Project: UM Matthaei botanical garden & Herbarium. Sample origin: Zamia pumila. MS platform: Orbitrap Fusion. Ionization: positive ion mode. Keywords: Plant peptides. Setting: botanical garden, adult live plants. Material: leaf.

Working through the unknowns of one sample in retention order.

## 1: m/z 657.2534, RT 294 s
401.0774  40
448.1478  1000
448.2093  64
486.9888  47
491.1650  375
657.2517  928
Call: Ion formula probably C32H42NaO13+. A better scan would help confirm this.
Assigned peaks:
  657.2517 C32H42NaO13+ precursor
  448.1478 C24H25NaO7+•

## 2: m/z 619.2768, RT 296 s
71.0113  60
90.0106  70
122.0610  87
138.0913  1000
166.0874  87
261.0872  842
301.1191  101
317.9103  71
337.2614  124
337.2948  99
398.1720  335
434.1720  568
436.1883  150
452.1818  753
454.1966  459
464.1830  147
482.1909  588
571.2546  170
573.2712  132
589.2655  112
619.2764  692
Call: Mass differences fit CH2O to 589.2655, CH2O2 to 573.2712. By mass alone: 122.0610 C7H8NO+. Ranked ion formulas (unconfirmed): C33H39N4O8+, score 0.12.

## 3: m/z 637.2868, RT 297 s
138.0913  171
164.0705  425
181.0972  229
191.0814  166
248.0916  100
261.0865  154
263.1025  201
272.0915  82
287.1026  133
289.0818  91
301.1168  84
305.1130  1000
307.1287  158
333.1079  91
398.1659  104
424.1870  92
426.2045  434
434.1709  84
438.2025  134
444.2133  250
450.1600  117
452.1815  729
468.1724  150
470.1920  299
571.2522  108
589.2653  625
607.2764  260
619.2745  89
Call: Mass differences fit CH2O to 607.2764. Ranked ion formulas (unconfirmed): C33H41N4O9+, score 0.16.
